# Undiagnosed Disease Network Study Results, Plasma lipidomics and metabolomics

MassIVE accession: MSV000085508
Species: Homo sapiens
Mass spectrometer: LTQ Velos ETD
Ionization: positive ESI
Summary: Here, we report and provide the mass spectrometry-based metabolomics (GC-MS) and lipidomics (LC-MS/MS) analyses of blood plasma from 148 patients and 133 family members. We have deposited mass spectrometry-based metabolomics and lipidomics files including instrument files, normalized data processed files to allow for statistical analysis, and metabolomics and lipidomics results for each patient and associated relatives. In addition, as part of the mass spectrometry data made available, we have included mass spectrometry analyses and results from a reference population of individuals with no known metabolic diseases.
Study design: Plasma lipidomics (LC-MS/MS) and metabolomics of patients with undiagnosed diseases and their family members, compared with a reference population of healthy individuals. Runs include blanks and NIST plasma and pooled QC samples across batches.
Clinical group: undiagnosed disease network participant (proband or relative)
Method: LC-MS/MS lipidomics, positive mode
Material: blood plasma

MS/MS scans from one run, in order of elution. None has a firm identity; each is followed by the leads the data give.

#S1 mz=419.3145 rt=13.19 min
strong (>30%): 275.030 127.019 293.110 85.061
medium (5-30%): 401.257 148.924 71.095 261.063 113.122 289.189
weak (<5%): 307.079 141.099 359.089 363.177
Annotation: Composition C26H43O4+; not identified further. This scan alone may not settle the call. Much of the strong signal is not assigned to this ion.

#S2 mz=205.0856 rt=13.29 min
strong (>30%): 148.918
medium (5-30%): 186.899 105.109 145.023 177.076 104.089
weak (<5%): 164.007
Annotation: Best ion formula, uncertain: C12H13O3+. This scan alone may not settle the call. Much of the strong signal is not assigned to this ion.

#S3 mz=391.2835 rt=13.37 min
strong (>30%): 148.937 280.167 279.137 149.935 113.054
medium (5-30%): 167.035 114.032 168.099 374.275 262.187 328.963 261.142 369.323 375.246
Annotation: Best ion formula, uncertain: C24H39O4+. Much of the strong signal is not assigned to this ion.

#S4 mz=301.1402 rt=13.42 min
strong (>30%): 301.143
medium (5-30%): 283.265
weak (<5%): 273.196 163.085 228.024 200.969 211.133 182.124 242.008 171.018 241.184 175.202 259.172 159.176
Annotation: Composition C16H22NaO4+; not identified further. Another ion of the same compound would help confirm this.

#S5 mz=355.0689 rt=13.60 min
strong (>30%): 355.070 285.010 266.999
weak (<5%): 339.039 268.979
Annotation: Likely siloxane background ion. (p = 0.95)

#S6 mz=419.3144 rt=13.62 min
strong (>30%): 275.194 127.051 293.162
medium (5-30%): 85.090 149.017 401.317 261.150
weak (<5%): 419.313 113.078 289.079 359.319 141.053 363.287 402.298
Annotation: Composition C26H43O4+; not identified further. This scan alone may not settle the call. Much of the strong signal is not assigned to this ion.

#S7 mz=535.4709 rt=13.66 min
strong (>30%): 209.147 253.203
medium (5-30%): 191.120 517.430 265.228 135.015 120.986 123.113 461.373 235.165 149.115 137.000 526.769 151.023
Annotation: Composition C34H63O4+; not identified further. This scan alone may not settle the call. Much of the strong signal is not assigned to this ion.

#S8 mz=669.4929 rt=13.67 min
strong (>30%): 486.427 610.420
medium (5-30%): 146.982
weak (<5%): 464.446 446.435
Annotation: A weak lead: SM 30:1;O2, C35H71N2O6P, [M+Na]+. (p = 0.54).
Annotated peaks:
146.982: C2H5NaO4P+
486.427: C30H57NNaO2+
610.420: C32H62NNaO6P+ loss of C3H9N

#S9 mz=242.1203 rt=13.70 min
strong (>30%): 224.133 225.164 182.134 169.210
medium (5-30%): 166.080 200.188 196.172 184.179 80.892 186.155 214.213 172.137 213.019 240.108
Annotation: Best ion formula, uncertain: C12H20NO2S+. This scan alone may not settle the call. Much of the strong signal is not assigned to this ion.

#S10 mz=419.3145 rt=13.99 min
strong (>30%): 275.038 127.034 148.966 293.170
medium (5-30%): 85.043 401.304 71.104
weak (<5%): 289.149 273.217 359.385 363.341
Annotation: Composition C26H43O4+; not identified further. This scan alone may not settle the call. Much of the strong signal is not assigned to this ion.

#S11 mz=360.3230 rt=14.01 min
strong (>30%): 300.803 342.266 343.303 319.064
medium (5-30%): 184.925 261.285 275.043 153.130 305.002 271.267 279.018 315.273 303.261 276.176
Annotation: Composition C22H43NNaO+; not identified further. Another ion of the same compound would help confirm this. Much of the strong signal is not assigned to this ion.

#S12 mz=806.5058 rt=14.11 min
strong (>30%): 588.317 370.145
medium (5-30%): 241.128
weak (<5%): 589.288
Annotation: Likely formula C48H69N3O6 ([M+Na]+, ion C48H69N3NaO6+). Class: Benzene and substituted derivatives. This scan alone may not settle the call. (p = 0.75).
Annotated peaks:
370.145: C27H18N2+•
588.317: C36H43N3NaO3+
Structure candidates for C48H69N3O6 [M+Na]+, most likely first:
Irganox 3114, CC(C)(C)c1cc(Cn2c(=O)n(Cc3cc(C(C)(C)C)c(O)c(C(C)(C)C)c3)c(=O)n(Cc3cc(C(C)(C)C)c(O)c(C(C)(C)C)c3)c2=O)cc(C(C)(C)C)c1O: 30%
not listed: 70%

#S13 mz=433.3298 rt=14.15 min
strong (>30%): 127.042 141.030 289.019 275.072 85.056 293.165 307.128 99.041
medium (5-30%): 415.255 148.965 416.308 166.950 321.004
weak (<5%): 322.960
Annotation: Best ion formula, uncertain: C27H45O4+. This scan alone may not settle the call. Much of the strong signal is not assigned to this ion.

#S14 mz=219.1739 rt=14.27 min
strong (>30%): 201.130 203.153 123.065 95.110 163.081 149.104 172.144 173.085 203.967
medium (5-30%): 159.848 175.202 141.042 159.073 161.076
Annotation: Best ion formula, uncertain: C15H23O+. This scan alone may not settle the call. Much of the strong signal is not assigned to this ion.

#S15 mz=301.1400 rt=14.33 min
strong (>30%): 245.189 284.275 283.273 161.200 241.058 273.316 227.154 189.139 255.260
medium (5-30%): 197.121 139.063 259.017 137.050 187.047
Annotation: Best ion formula, uncertain: C16H22NaO4+. This scan alone may not settle the call.

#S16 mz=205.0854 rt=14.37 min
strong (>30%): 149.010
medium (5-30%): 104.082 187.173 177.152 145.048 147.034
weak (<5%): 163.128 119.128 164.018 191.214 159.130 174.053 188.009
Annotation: Best ion formula, uncertain: C12H13O3+. This scan alone may not settle the call. Much of the strong signal is not assigned to this ion.

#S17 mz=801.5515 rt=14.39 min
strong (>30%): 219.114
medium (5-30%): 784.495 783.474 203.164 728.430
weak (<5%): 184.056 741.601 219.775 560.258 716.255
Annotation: Best ion formula, uncertain: C48H73N4O6+. This scan alone may not settle the call.

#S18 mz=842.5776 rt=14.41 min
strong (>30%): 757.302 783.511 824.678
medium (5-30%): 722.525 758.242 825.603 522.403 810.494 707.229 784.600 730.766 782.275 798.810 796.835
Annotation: Best ion formula, uncertain: C50H76N5O6+. Another ion of the same compound would help confirm this.

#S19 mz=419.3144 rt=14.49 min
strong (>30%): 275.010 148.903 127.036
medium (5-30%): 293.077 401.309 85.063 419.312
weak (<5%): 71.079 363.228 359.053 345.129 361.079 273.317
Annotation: Composition C26H43O4+; not identified further. This scan alone may not settle the call. Much of the strong signal is not assigned to this ion.

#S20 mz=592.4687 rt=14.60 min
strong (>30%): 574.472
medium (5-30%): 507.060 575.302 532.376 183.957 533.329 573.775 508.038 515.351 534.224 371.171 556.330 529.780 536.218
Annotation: Composition C32H67NO6P+; not identified further. This scan alone may not settle the call. Much of the strong signal is not assigned to this ion.

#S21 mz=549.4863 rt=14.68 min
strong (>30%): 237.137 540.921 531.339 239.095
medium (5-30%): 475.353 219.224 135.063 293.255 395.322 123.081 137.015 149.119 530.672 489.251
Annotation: Composition C35H65O4+; not identified further. This scan alone may not settle the call. Much of the strong signal is not assigned to this ion.

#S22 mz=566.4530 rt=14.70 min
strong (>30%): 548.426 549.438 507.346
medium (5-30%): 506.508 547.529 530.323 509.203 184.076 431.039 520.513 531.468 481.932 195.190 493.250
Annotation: Composition C30H65NO6P+; not identified further. This scan alone may not settle the call. Much of the strong signal is not assigned to this ion.

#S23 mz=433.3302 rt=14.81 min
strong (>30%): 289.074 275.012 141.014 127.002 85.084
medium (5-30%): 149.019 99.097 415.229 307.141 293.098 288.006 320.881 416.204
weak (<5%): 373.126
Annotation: Best ion formula, uncertain: C27H45O4+. This scan alone may not settle the call. Much of the strong signal is not assigned to this ion.

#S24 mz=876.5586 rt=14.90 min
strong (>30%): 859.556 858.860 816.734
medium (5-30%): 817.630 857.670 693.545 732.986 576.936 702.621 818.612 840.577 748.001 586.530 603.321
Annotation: Best ion formula, uncertain: C45H83NO13P+. This scan alone may not settle the call.

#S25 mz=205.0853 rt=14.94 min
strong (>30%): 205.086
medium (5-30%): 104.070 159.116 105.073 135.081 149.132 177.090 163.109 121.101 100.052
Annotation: Best ion formula, uncertain: C12H13O3+.

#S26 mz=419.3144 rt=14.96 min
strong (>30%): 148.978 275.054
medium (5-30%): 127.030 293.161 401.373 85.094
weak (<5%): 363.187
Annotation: Best ion formula, uncertain: C26H43O4+. This scan alone may not settle the call. Much of the strong signal is not assigned to this ion.

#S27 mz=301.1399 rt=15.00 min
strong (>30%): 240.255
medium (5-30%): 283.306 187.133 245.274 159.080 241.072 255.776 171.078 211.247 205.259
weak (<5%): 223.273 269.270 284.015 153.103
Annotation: Composition C16H22NaO4+; not identified further. Another ion of the same compound would help confirm this.

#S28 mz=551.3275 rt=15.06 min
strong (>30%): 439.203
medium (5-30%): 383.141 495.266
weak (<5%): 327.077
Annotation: Tentatively bis(2,4-ditert-butylphenyl) phenyl phosphate, CC(C)(C)c1ccc(OP(=O)(Oc2ccccc2)Oc2ccc(C(C)(C)C)cc2C(C)(C)C)c(C(C)(C)C)c1 (C34H47O4P, [M+H]+). (p = 0.55).
Annotated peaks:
383.141: C22H24O4P+
439.203: C26H32O4P+
495.266: C30H40O4P+ loss of C4H8
Structure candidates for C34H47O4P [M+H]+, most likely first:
bis(2,4-ditert-butylphenyl) phenyl phosphate, CC(C)(C)c1ccc(OP(=O)(Oc2ccccc2)Oc2ccc(C(C)(C)C)cc2C(C)(C)C)c(C(C)(C)C)c1: 55%
not listed: 45%

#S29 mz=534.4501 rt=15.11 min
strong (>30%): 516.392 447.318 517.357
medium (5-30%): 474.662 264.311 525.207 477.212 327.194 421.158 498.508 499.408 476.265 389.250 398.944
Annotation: Best ion formula, uncertain: C33H60NO4+. This scan alone may not settle the call. Much of the strong signal is not assigned to this ion.
